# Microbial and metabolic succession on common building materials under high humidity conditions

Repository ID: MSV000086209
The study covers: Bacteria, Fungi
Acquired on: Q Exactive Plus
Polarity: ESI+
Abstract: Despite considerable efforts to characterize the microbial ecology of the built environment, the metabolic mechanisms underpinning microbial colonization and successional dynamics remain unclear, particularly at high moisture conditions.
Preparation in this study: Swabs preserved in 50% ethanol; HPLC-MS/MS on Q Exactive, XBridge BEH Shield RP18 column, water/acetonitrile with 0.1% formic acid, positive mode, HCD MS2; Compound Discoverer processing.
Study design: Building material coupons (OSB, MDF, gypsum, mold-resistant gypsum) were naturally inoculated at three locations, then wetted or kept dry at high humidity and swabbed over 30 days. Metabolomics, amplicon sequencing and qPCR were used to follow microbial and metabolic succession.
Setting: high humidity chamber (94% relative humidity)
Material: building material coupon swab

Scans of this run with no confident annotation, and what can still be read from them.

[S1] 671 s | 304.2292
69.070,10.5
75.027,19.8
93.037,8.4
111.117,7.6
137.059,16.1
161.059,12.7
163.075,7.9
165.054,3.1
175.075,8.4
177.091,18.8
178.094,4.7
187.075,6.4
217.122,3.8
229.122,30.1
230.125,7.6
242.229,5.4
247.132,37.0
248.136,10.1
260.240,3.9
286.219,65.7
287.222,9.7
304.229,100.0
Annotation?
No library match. No confident formula. Mass differences fit H2O to 286.219. By mass alone: 111.117 C8H15+, 69.070 C5H9+.

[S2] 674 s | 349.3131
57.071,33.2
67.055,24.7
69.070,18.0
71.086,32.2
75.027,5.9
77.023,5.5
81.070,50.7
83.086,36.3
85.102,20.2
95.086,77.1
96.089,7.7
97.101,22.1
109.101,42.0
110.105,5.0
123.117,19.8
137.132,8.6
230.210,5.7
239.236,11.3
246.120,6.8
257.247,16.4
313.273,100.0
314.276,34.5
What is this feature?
Probably MG 16:0, C19H38O4, as [M+NH4]+. What was isolated is the M+1 isotope of that ion. Estimated probability 0.82.

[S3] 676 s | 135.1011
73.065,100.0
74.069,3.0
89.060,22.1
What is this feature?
[M+H]+ of C6H14O3, probably 2-(2-Ethoxyethoxy)ethanol, CCOCCOCCO. Likely class: Organooxygen compounds. Estimated probability 0.80.
Fragment ions: m/z 73.065 C4H9O+ (*CCOCC) | m/z 89.060 C4H9O2+ (loss of C2H6O)
Candidates for C6H14O3 [M+H]+, with the chance of each: 2-(2-Ethoxyethoxy)ethanol, CCOCCOCCO (0.80) | something else (0.20)

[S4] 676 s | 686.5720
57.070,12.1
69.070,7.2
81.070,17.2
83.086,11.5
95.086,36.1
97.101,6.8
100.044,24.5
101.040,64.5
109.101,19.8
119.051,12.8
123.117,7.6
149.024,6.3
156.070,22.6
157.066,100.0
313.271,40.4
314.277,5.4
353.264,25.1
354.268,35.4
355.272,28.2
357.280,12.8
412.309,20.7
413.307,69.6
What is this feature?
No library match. No confident formula. By mass alone: 123.117 C9H15+, 109.101 C8H13+, 97.101 C7H13+, 95.086 C7H11+, 83.086 C6H11+, 81.070 C6H9+, 69.070 C5H9+, 57.070 C4H9+.

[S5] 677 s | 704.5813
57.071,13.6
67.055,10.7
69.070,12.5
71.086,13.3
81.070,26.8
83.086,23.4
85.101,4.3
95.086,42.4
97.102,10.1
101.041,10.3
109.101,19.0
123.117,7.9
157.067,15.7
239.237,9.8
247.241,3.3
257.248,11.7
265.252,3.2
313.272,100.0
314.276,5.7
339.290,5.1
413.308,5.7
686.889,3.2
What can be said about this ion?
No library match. Tentative formulas, best first: C43H78NO6+, score 0.81. Top candidate: [M+NH4]+ of C43H74O6. If C43H78NO6+: peaks explained: 339.290 C21H39O3+, 313.272 C19H37O3+, 257.248 C16H33O2+, 239.237 C16H31O+, 123.117 C9H15+, 109.101 C8H13+, 97.102 C7H13+, 95.086 C7H11+, 85.101 C6H13+, 83.086 C6H11+, 81.070 C6H9+, 71.086 C5H11+, 69.070 C5H9+, 67.055 C5H7+, 57.071 C4H9+.

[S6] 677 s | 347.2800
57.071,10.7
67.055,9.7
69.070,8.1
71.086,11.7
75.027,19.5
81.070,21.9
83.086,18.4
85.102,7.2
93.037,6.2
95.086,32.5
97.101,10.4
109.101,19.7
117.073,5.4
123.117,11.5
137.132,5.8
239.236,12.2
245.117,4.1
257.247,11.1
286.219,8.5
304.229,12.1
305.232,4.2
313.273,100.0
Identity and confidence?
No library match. No confident formula. By mass alone: 137.132 C10H17+, 123.117 C9H15+, 109.101 C8H13+, 97.101 C7H13+, 95.086 C7H11+, 85.102 C6H13+, 83.086 C6H11+, 81.070 C6H9+, 71.086 C5H11+, 69.070 C5H9+, 67.055 C5H7+, 57.071 C4H9+.

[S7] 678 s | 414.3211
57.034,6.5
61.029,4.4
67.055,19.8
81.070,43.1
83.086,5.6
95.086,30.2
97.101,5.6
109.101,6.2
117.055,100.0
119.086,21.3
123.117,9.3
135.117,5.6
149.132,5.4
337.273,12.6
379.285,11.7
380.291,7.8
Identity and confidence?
Tentative composition C23H44NO5+.
Fragment ions: m/z 57.034 C3H5O+ | m/z 61.029 C2H5O2+ | m/z 67.055 C5H7+ | m/z 81.070 C6H9+ | m/z 83.086 C6H11+ | m/z 95.086 C7H11+ | m/z 97.101 C7H13+ | m/z 109.101 C8H13+ | m/z 117.055 C5H9O3+ | m/z 119.086 C9H11+ | m/z 123.117 C9H15+ | m/z 135.117 C10H15+ | m/z 149.132 C11H17+ | m/z 337.273 C21H37O3+ (loss of C2H7NO2) | m/z 379.285 C23H39O4+ (loss of H2O + NH3)

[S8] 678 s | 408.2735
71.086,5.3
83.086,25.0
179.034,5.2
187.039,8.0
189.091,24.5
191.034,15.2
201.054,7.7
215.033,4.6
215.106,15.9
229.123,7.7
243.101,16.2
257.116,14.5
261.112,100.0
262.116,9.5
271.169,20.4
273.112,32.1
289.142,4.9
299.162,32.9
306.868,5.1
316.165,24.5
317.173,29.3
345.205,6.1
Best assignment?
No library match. No confident formula. By mass alone: 83.086 C6H11+, 71.086 C5H11+.

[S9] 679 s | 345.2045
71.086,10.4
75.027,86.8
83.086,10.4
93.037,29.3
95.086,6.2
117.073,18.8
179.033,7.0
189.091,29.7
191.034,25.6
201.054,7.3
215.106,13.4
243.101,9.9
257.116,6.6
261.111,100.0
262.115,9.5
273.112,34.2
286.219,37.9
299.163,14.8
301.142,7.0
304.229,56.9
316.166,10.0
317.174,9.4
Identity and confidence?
Ion C21H29O4+, likely [M+H]+ of C21H28O4; structure open. Estimated probability 0.78.
Fragment ions: m/z 71.086 C5H11+ | m/z 83.086 C6H11+ | m/z 95.086 C7H11+ | m/z 179.033 C9H7O4+ | m/z 189.091 C12H13O2+ | m/z 191.034 C10H7O4+ | m/z 201.054 C12H9O3+ | m/z 215.106 C14H15O2+ | m/z 243.101 C15H15O3+ | m/z 261.111 C15H17O4+ (loss of C6H12) | m/z 273.112 C16H17O4+ (loss of C5H12) | m/z 299.163 C19H23O3+ (loss of C2H6O) | m/z 301.142 C18H21O4+ (loss of C3H8) | m/z 316.166 C19H24O4+• | m/z 317.174 C19H25O4+ (loss of C2H4)

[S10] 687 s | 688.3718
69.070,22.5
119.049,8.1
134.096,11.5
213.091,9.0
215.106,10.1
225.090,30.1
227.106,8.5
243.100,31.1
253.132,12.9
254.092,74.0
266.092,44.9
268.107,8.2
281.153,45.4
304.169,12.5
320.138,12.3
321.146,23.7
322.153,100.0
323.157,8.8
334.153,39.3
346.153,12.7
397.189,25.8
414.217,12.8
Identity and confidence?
Tentatively C=CC(C)(C)c1[nH]c2cc(CC=C(C)C)ccc2c1C=C1NC(=O)C2(CC(C=Cc3c(O)cc(CC=C(C)C)c(O)c3C=O)C=CC2C)NC1=O or a related isomer (C43H49N3O5, [M+H]+). Likely class: Prenol lipids. Estimated probability 0.51.
Fragment ions: m/z 69.070 C5H9+ | m/z 119.049 C8H7O+ | m/z 134.096 C9H12N+ | m/z 213.091 C14H13O2+ | m/z 215.106 C14H15O2+ | m/z 225.090 C15H13O2+ | m/z 227.106 C15H15O2+ | m/z 253.132 C16H17N2O+ | m/z 254.092 C14H12N3O2+ | m/z 266.092 C15H12N3O2+ | m/z 268.107 C15H14N3O2+ | m/z 281.153 C19H21O2+ | m/z 304.169 C21H22NO+ | m/z 320.138 C19H18N3O2+ | m/z 321.146 C19H19N3O2+• | m/z 322.153 C16H22N2O5+• | m/z 334.153 C17H22N2O5+• | m/z 346.153 C18H22N2O5+• | m/z 397.189 C26H25N2O2+ | m/z 414.217 C26H28N3O2+
Candidates for C43H49N3O5 [M+H]+, with the chance of each: C=CC(C)(C)c1[nH]c2cc(CC=C(C)C)ccc2c1C=C1NC(=O)C2(CC(C=Cc3c(O)cc(CC=C(C)C)c(O)c3C=O)C=CC2C)NC1=O (0.21) | Cryptoechinuline B, C=CC(C)(C)c1[nH]c2cc(CC=C(C)C)ccc2c1C=C1NC(=O)C2(CC(C)C=CC2C=Cc2c(O)cc(CC=C(C)C)c(O)c2C=O)NC1=O (0.16) | something else (0.63)

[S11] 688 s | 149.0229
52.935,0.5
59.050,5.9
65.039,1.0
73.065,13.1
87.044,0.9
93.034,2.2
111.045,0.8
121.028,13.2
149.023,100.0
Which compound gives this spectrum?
Ion formula C8H5O3+; adduct and structure open.

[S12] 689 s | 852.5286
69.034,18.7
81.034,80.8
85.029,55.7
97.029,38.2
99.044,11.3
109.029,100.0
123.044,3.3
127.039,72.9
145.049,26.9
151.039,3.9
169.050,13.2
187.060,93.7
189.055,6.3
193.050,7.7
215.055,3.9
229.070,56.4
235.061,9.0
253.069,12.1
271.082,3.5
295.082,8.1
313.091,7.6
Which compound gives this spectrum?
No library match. No confident formula. By mass alone: 127.039 C6H7O3+, 109.029 C6H5O2+, 99.044 C5H7O2+, 97.029 C5H5O2+, 85.029 C4H5O2+, 81.034 C5H5O+, 69.034 C4H5O+.

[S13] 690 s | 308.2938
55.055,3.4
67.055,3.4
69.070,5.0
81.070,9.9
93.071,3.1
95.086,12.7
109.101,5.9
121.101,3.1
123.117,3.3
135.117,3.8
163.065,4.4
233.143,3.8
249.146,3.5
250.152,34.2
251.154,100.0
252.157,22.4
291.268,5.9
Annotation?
Tentative composition C20H38NO+. Much of the strong signal is not assigned to this ion.

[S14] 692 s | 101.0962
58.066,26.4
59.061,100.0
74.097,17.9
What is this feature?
Tentative composition C6H13O+. A better scan would help confirm this. Much of the strong signal is not assigned to this ion.

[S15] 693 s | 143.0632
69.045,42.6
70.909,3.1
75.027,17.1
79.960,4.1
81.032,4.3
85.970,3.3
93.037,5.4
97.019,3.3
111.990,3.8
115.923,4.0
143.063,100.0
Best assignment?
Ion C6H11N2S+, likely [M+H]+ of C6H10N2S; structure open. A better scan would help confirm this. Estimated probability 0.84.
Fragment ions: m/z 69.045 C3H5N2+ (loss of C3H6S) | m/z 75.027 C3H7S+ (loss of C3H4N2) | m/z 143.063 C6H11N2S+ precursor
Candidates for C6H10N2S [M+H]+, with the chance of each: 2-pyrazol-1-ylpropane-2-thiol, CC(C)(S)n1cccn1 (0.12) | 3-imidazol-1-ylpropane-1-thiol, SCCCn1ccnc1 (0.05) | 1-imidazol-1-ylpropane-2-thiol, CC(S)Cn1ccnc1 (0.05) | something else (0.78)
